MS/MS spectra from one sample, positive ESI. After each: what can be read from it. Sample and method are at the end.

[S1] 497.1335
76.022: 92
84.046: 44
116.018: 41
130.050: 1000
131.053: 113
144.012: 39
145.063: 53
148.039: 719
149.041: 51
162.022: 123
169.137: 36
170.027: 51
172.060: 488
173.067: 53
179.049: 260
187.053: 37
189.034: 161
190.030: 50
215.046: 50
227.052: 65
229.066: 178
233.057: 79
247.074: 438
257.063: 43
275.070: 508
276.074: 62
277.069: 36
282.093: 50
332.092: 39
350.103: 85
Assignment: Likely formula C20H24N4O9S ([M+H]+, ion C20H25N4O9S+). Likely class: Carboxylic acids and derivatives. (p = 0.80). It comes off at 175 s.
Peaks: 76.022 C2H6NS+; 130.050 C5H8NO3+; 148.039 C8H6NO2+; 162.022 C5H8NO3S+; 170.027 C7H8NO2S+; 172.060 C7H10NO4+; 173.067 C5H9N4O3+; 227.052 C14H11OS+; 229.066 C17H9O+; 247.074 C9H15N2O4S+; 257.063 C15H13O2S+; 282.093 C8H16N3O8+
Possible structures for C20H24N4O9S [M+H]+ (probability): CC(=O)NC(CCC(=O)NC(CSC(=O)c1ccccc1NC=O)C(=O)NCC(=O)O)C(=O)O (in silico) (0.10); not listed (0.90)

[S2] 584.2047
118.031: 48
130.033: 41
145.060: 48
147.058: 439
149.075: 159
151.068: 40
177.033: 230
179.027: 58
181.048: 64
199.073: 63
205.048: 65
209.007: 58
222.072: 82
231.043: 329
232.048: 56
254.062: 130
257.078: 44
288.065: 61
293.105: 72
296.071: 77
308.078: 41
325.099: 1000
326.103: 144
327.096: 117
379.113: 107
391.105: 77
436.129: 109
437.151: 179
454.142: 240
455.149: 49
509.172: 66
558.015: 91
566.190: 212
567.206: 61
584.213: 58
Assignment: Best ion formula, uncertain: C21H38N5O10S2+. (p = 0.52). It comes off at 99 s.
Peaks: 118.031 C4H8NOS+; 147.058 C5H11N2OS+; 149.075 C5H13N2OS+; 179.027 C8H7N2OS+; 222.072 C6H12N3O6+; 254.062 C6H12N3O8+; 257.078 C11H17N2OS2+; 293.105 C12H21O6S+; 327.096 C9H19N4O7S+; 391.105 C16H23O9S+; 454.142 C15H28N5O7S2+; 509.172 C19H33N4O8S2+ loss of C2H5NO2

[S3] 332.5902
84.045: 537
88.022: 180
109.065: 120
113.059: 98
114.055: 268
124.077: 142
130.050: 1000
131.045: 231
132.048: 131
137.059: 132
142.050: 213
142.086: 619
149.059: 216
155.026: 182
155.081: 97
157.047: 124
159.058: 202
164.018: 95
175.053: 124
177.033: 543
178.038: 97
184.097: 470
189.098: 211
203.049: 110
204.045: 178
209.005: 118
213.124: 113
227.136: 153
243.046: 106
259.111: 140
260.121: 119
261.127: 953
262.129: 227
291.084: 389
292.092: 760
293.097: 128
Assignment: Fragments with one fitting formula: 130.050 C5H8NO3+, 114.055 C5H8NO2+, 109.065 C7H9O+. It comes off at 42 s.

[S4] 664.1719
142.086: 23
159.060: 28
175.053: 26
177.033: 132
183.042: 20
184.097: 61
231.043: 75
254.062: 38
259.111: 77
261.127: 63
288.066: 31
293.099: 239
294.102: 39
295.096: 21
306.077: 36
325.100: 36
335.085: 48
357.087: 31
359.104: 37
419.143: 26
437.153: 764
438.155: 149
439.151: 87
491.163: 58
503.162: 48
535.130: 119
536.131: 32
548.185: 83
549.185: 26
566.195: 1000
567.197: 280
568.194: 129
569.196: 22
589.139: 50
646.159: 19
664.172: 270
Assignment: Neutral losses: H3PO4 to 566.195, C5H7NO3 to 535.130. It comes off at 43 s.

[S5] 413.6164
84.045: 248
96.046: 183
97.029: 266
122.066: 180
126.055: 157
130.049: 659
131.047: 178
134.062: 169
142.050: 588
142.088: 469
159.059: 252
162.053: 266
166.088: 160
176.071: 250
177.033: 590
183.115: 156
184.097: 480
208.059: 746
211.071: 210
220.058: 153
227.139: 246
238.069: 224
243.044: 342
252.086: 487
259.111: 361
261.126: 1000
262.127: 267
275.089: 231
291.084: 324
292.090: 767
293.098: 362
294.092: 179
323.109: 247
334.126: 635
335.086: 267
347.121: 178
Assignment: Fragments with one fitting formula: 142.050 C6H8NO3+, 130.049 C5H8NO3+, 126.055 C6H8NO2+, 97.029 C5H5O2+. It comes off at 45 s.

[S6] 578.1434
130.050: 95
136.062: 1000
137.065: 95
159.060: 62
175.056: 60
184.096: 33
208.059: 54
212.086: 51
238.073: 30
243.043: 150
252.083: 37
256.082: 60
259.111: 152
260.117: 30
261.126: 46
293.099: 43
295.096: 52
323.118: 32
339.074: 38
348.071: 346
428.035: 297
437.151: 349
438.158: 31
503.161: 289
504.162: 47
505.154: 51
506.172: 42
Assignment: Fragments with one fitting formula: 136.062 C5H6N5+, 130.050 C5H8NO3+. Commonly read as 136.062 (protonated adenine), though other structures fit. It comes off at 50 s.

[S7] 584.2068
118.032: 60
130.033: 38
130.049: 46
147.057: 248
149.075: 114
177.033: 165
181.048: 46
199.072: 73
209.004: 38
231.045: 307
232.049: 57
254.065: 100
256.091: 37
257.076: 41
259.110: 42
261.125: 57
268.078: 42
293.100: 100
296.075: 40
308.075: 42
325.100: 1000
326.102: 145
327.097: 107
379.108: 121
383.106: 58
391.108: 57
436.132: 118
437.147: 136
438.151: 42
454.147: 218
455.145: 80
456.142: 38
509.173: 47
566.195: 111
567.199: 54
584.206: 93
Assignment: Best ion formula, uncertain: C21H38N5O10S2+. (p = 0.52). It comes off at 100 s.
Peaks: 118.032 C4H8NOS+; 130.049 C5H8NO3+; 199.072 C8H11N2O4+; 231.045 C4H11N2O9+; 254.065 C11H12NO6+; 257.076 C10H13N2O6+; 436.132 C15H26N5O6S2+; 454.147 C20H28N3O5S2+; 455.145 C15H27N4O10S+; 509.173 C19H33N4O8S2+ loss of C2H5NO2; 566.195 C21H36N5O9S2+ loss of H2O; 584.206 C21H38N5O10S2+ (precursor)

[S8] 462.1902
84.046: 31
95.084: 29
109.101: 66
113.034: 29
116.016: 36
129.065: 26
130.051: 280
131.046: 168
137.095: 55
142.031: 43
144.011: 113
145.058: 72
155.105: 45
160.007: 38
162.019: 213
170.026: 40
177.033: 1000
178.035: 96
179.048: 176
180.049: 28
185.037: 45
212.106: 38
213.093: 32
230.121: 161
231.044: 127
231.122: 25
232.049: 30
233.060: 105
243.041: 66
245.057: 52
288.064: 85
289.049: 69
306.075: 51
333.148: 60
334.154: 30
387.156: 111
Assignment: Likely formula C19H31N3O8S ([M+H]+, ion C19H32N3O8S+). Likely class: Carboxylic acids and derivatives. (p = 0.84). It comes off at 216 s.
Peaks: 109.101 C8H13+; 131.046 C4H7N2O3+; 142.031 C6H8NOS+; 144.011 C5H6NO2S+; 170.026 C7H8NO2S+; 230.121 C11H20NO2S+; 233.060 C16H9O2+; 288.064 C10H14N3O5S+; 289.049 C10H13N2O6S+; 306.075 C10H16N3O6S+; 333.148 C14H25N2O5S+

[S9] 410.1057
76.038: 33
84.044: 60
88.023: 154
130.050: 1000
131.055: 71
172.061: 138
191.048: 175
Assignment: Best ion formula, uncertain: C14H24N3O7S2+. Likely class: Carboxylic acids and derivatives. (p = 0.77). It comes off at 130 s.
Peaks: 84.044 C4H6NO+; 130.050 C5H8NO3+; 172.061 C7H10NO4+
Possible structures for C14H23N3O7S2 [M+H]+ (probability): CSCSCC(NC(=O)CCC(NC(C)=O)C(=O)O)C(=O)NCC(=O)O (in silico) (0.12); not listed (0.88)

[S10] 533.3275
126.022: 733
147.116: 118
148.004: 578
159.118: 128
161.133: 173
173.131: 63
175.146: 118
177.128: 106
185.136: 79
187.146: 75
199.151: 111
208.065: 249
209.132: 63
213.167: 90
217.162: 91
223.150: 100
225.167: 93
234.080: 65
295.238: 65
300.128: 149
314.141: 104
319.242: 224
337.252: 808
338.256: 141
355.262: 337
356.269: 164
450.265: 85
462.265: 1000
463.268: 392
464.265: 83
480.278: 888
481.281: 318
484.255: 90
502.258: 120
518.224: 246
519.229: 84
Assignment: Tentatively taurohyocholic acid, CC(CCC(=O)NCCS(=O)(=O)O)C1CCC2C3C(O)C(O)C4CC(O)CCC4(C)C3CCC12C or a related isomer (C26H45NO7S, [M+NH4]+). A better scan would help confirm this. (p = 0.50). It comes off at 242 s.
Peaks: 126.022 C2H8NO3S+; 147.116 C11H15+; 161.133 C12H17+; 177.128 C12H17O+; 185.136 C11H21S+; 199.151 C12H23S+; 213.167 C13H25S+; 217.162 C12H25OS+; 225.167 C14H25S+; 295.238 C17H31N2O2+; 319.242 C24H31+; 355.262 C24H35O2+; 480.278 C26H42NO5S+ loss of 2 H2O + NH3
Possible structures for C26H45NO7S [M+NH4]+ (probability): taurohyocholic acid, CC(CCC(=O)NCCS(=O)(=O)O)C1CCC2C3C(O)C(O)C4CC(O)CCC4(C)C3CCC12C (0.32); CC(CCC(=O)NCCS(=O)(=O)O)C1CCC2C3(O)CCC4CC(O)CCC4(C)C3CC(O)C12C (0.08); CC(CCC(=O)NCCS(=O)(=O)O)C1CCC2C3C(O)CC4CC(O)CCC4(C)C3(O)CCC12C (0.03); not listed (0.57)

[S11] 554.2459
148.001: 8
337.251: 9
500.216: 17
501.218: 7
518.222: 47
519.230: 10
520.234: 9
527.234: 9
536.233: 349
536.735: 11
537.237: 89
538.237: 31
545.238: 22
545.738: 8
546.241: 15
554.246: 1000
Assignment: Ranked ion formulas (unconfirmed): C23H40NO14+ 0.63. Top candidate: [M+H]+ of C23H39NO14. Assuming C23H40NO14+: fragments: 536.233 C23H38NO13+, 518.222 C23H36NO12+. It comes off at 243 s.

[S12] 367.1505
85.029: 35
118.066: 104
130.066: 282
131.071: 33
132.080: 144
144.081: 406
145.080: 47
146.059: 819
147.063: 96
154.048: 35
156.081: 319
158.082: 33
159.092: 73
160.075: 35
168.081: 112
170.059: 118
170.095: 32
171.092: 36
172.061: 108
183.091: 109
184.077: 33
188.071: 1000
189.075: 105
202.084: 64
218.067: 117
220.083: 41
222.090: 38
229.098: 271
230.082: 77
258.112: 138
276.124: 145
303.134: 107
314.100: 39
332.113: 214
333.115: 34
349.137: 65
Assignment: Likely 1-beta-D-Glucopyranosyl-L-tryptophan, NC(Cc1cn(C2OC(CO)C(O)C(O)C2O)c2ccccc12)C(=O)O (C17H22N2O7, [M+H]+). Likely class: Nucleoside and nucleotide analogues. (p = 0.71). It comes off at 53 s.
Peaks: 118.066 C8H8N+; 130.066 C9H8N+ indolylmethyl (quinolinium); 132.080 C9H10N+; 144.081 C10H10N+; 146.059 C9H8NO+; 156.081 C11H10N+; 159.092 C10H11N2+ tryptophan immonium; 168.081 C12H10N+; 183.091 C12H11N2+; 188.071 C11H10NO2+; 229.098 C13H13N2O2+; 258.112 C15H16NO3+; 276.124 C15H18NO4+ loss of C2H5NO3; 303.134 C16H19N2O4+ loss of CH2O2 + H2O; 332.113 C17H18NO6+ loss of H2O + NH3
Possible structures for C17H22N2O7 [M+H]+ (probability): 1-beta-D-Glucopyranosyl-L-tryptophan, NC(Cc1cn(C2OC(CO)C(O)C(O)C2O)c2ccccc12)C(=O)O (0.71); Tryptophan 2-C-mannoside, NC(Cc1c(C2OC(CO)C(O)C(O)C2O)[nH]c2ccccc12)C(=O)O (0.09); not listed (0.20)

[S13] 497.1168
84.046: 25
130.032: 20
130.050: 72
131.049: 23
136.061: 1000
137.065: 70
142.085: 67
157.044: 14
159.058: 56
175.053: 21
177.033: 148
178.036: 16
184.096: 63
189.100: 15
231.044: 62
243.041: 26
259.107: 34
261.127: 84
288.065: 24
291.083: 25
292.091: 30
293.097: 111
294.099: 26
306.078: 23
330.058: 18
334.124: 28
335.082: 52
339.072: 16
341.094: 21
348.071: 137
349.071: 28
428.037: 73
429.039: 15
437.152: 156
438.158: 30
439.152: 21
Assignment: Fragments with one fitting formula: 136.061 C5H6N5+, 130.050 C5H8NO3+. Commonly read as 136.061 (protonated adenine), though other structures fit. It comes off at 48 s.

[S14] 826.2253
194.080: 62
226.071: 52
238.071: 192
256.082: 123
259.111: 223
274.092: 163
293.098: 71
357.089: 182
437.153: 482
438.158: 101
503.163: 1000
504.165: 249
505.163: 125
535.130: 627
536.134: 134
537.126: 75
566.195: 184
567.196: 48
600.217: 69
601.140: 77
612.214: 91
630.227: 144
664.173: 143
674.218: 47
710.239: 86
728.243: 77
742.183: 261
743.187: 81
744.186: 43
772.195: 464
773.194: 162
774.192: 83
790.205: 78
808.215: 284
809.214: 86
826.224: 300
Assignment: Neutral losses: H2O to 808.215, 3 H2O to 772.195, C6H10O5 to 664.173. It comes off at 47 s.

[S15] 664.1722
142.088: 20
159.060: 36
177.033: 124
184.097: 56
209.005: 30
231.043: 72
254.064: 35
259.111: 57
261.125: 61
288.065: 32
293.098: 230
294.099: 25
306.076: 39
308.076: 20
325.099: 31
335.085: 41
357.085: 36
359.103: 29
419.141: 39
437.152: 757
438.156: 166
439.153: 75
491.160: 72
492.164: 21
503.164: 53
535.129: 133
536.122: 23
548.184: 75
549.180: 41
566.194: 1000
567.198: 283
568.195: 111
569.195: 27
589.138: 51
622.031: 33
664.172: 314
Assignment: Neutral losses: H3PO4 to 566.194, C5H7NO3 to 535.129. It comes off at 40 s.

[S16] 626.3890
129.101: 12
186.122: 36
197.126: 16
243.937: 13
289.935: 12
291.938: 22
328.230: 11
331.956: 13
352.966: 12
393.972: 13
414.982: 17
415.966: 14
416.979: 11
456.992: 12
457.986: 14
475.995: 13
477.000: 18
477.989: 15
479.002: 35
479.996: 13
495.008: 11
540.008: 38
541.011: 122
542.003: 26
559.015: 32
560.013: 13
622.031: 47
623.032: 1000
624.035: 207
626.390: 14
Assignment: Best ion formula, uncertain: C29H52N7O8+. A better scan would help confirm this. Much of the strong signal is not assigned to this ion. It comes off at 186 s.

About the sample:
Organism or sample type: Mus musculus
Instrument: impact
Study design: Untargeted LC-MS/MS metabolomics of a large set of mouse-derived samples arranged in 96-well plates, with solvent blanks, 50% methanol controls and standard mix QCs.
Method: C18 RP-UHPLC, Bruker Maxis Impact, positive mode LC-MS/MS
Keywords: GNPS, Metabolomics, mus musculus
Accession: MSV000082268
